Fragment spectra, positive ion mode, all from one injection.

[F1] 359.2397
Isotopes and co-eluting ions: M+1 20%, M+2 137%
60.0558(114)
70.0652(691) "C4H8N+"
84.0807(431) "C5H10N+"
86.0963(999) "C5H12N+"
110.0966(164) "C7H12N+"
112.0870(149) "C5H10N3+"
116.0700(103) "C5H10NO2+"
157.1338(308) "C8H17N2O+"
175.1191(339) "C6H15N4O2+"
359.2407(219) "C15H31N6O4+ precursor"
[M+H]+ of C15H30N6O4; a weak lead is alanylisoleucylarginine, CCC(C)C(NC(=O)C(C)N)C(=O)NC(CCCN=C(N)N)C(=O)O or something close to it. Class: Polypeptides. Confidence 0.52. Eluted at 653 s. Collision energy 50.
Candidates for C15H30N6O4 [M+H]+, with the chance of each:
alanylleucylarginine, CC(C)CC(NC(=O)C(C)N)C(=O)NC(CCCN=C(N)N)C(=O)O 7%
alanylisoleucylarginine, CCC(C)C(NC(=O)C(C)N)C(=O)NC(CCCN=C(N)N)C(=O)O 4%
something else 89%

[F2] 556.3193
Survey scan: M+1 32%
70.0650(999) "C4H8N+"
72.0807(686) "C4H10N+"
95.9254(48)
115.0868(82) "C5H11N2O+"
127.0870(151) "C6H11N2O+"
140.0818(64) "C6H10N3O+"
155.0811(86) "C7H11N2O2+"
158.0926(94) "C6H12N3O2+"
175.1198(76)
255.1452(137) "C11H19N4O3+"
312.1656(156) "C13H22N5O4+"
320.0325(51)
359.0839(51)
556.3172(541) "C23H42N9O7+ precursor"
C23H42N9O7+; most likely C23H41N9O7 as [M+H]+. No structure assigned. Class: Polypeptides. Confidence 0.82. Eluted at 654 s. Collision energy 50.

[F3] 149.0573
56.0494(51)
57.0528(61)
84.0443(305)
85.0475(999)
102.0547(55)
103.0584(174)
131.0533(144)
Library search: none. No confident formula. Small ions: 102.0547 C4H8NO2+, 84.0443 C4H6NO+, 56.0494 C3H6N+. The spectrum may be mixed. Eluted at 654 s. Collision energy 50.

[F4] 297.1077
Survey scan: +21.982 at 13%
62.0192(47)
70.0286(400) "C3H4NO+"
74.0236(244) "C2H4NO2+"
74.0885(52)
84.0808(116) "C5H10N+"
85.0840(91)
91.0543(182) "C7H7+"
119.0492(244) "C8H7O+"
123.0439(268) "C7H7O2+"
123.9951(48)
136.0756(999) "C8H10NO+"
147.0454(58)
165.0548(325) "C9H9O3+"
182.0814(160) "C9H12NO3+"
251.1030(71) "C12H15N2O4+"
[M+H]+ of C13H16N2O6; best candidate, uncertain: NC(CC(=O)NC(Cc1ccc(O)cc1)C(=O)O)C(=O)O. Confidence 0.52. Eluted at 654 s. Collision energy 50.
Candidates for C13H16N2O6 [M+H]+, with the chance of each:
NC(CC(=O)NC(Cc1ccc(O)cc1)C(=O)O)C(=O)O 52%
Aspartyltyrosine, NC(CC(=O)O)C(=O)NC(Cc1ccc(O)cc1)C(=O)O 16%
something else 32%

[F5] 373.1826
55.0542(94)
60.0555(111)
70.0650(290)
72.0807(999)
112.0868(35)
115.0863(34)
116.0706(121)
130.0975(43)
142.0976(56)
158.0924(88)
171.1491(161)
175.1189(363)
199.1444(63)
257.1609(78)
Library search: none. Candidate ion formulas, none certain: C14H25N6O6+ (score 0.53, explains 95%). The first would be C14H24N6O6 as [M+H]+. If C14H25N6O6+: main product ions: 257.1609 C11H21N4O3+, 199.1444 C10H19N2O2+, 175.1189 C6H15N4O2+, 171.1491 C9H19N2O+, 158.0924 C6H12N3O2+, 142.0976 C6H12N3O+, 130.0975 C5H12N3O+, 116.0706 C5H10NO2+, 72.0807 C4H10N+, 70.0650 C4H8N+, 55.0542 C4H7+. The spectrum may be mixed. Eluted at 654 s. Collision energy 50.

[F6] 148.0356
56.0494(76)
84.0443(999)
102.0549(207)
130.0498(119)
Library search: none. No confident formula. Small ions: 84.0443 C4H6NO+, 56.0494 C3H6N+. The spectrum may be mixed. Eluted at 654 s. Collision energy 50.

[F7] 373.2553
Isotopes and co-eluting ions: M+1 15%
55.0542(78) "C4H7+"
60.0555(94)
70.0650(288) "C4H8N+"
72.0807(999) "C4H10N+"
112.0870(32)
115.0867(44) "C5H11N2O+"
116.0706(120) "C5H10NO2+"
130.0974(49) "C5H12N3O+"
142.0977(57) "C6H12N3O+"
158.0923(96) "C6H12N3O2+"
171.1491(161) "C9H19N2O+"
175.1190(347) "C6H15N4O2+"
199.1444(55) "C10H19N2O2+"
257.1608(85) "C11H21N4O3+"
373.2560(255) "C16H33N6O4+ precursor"
[M+H]+ of C16H32N6O4; a weak lead is Val-Val-Arg, CC(C)C(N)C(=O)NC(C(=O)NC(CCCN=C(N)N)C(=O)O)C(C)C or something close to it. Class: Polypeptides. Confidence 0.57. Eluted at 655 s. Collision energy 50.
Candidates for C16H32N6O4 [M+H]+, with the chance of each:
Val-Val-Arg, CC(C)C(N)C(=O)NC(C(=O)NC(CCCN=C(N)N)C(=O)O)C(C)C 57%
something else 43%

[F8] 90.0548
44.0494(999) "C2H6N+"
90.0548(39) "C3H8NO2+ precursor"
C3H8NO2+; most likely C3H7NO2 as [M+H]+. No structure assigned. A better scan would help confirm this. Confidence 0.78. Eluted at 655 s. Collision energy 50.
Candidates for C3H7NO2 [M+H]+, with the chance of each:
Alanine, CC(N)C(=O)O 31%
beta-Alanine, NCCC(=O)O 3%
Sarcosine, CNCC(=O)O 3%
something else 63%

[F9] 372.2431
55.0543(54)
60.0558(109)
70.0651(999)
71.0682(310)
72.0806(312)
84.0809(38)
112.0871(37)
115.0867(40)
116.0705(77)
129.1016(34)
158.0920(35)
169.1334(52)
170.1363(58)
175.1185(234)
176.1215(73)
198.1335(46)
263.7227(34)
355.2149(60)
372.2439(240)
[M+H]+ of C16H30N6O4; a weak lead is prolylvalylarginine, CC(C)C(NC(=O)C1CCCN1)C(=O)NC(CCCN=C(N)N)C(=O)O or something close to it. Class: Polypeptides. What was isolated is the M+1 isotope of that ion. Confidence 0.60. Eluted at 655 s. Collision energy 50.

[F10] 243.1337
56.0494(37)
67.0542(41) "C5H7+"
84.0807(999) "C5H10N+"
86.0961(31)
98.0964(67) "C6H12N+"
C11H19N2O4+; most likely C11H18N2O4 as [M+H]+. No structure assigned. Class: Carboxylic acids and derivatives. Confidence 0.78. The spectrum may be mixed. Eluted at 655 s. Collision energy 50.
Candidates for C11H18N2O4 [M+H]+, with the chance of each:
2-amino-6-[(2S)-2-aminopent-4-ynoyl]oxyhexanoic acid, C#CCC(N)C(=O)OCCCCC(N)C(=O)O 5%
C#CCOC(=O)N(C)CCCCC(N)C(=O)O (in silico) 4%
2-amino-6-(but-3-ynoxycarbonylamino)hexanoic acid, C#CCCOC(=O)NCCCCC(N)C(=O)O 4%
C#CCOCC(=O)NCCCCC(N)C(=O)O (in silico) 3%
something else 84%

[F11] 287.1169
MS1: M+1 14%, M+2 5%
60.0555(396)
70.0650(999) "C4H8N+"
71.0683(390)
72.0806(69) "C4H10N+"
86.0963(619) "C5H12N+"
87.0996(364)
110.0712(40) "C5H8N3+"
112.0869(87) "C5H10N3+"
113.0904(50)
115.0863(54) "C5H11N2O+"
116.0704(170) "C5H10NO2+"
117.0741(121) "C6H13S+"
130.0973(79) "C5H12N3O+"
131.1011(51)
156.1135(86) "C7H14N3O+"
157.1178(64)
158.0925(91) "C6H12N3O2+"
159.0958(107) "C7H15N2S+"
175.1190(457) "C6H15N4O2+"
176.1223(471)
254.1687(54)
272.1800(167)
[M+H]+ of C11H18N4O3S; probably methionylhistidine, CSCCC(N)C(=O)NC(Cc1cnc[nH]1)C(=O)O or a near isomer. Class: Carboxylic acids and derivatives. A better scan would help confirm this. Confidence 0.71. Eluted at 655 s. Collision energy 50.
Candidates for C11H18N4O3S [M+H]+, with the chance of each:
methionylhistidine, CSCCC(N)C(=O)NC(Cc1cnc[nH]1)C(=O)O 71%
something else 29%

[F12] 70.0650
41.0384(6) "C3H5+"
43.0542(12) "C3H7+"
68.0494(8)
70.0650(999) "C4H8N+ precursor"
Ion formula C4H8N+; adduct and structure open. Possibly formed in the source. Confidence 0.99. Eluted at 656 s. Collision energy 50.

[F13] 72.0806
55.0541(999) "C4H7+"
57.0572(155)
72.0807(953) "C4H10N+ precursor"
Ion formula C4H10N+; adduct and structure open. Possibly formed in the source. Confidence 1.00. Eluted at 656 s. Collision energy 50.

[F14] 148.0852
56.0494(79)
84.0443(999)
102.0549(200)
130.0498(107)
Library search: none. No confident formula. Small ions: 102.0549 C4H8NO2+, 56.0494 C3H6N+. The spectrum may be mixed. Eluted at 656 s. Collision energy 50.

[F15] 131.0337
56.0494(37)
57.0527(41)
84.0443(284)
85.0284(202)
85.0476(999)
C5H7O4+; most likely C5H6O4 as [M+H]+. No structure assigned. Much of the strong signal is not assigned to this ion. The spectrum may be mixed. Eluted at 656 s. Collision energy 50.

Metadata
Species: Escherichia coli
Mass spectrometer: Thermo Orbitrap Exploris 240
Material: culture supernatant
Dose: 4x MIC
Time: 0 h
Strain: clinical isolate
Project: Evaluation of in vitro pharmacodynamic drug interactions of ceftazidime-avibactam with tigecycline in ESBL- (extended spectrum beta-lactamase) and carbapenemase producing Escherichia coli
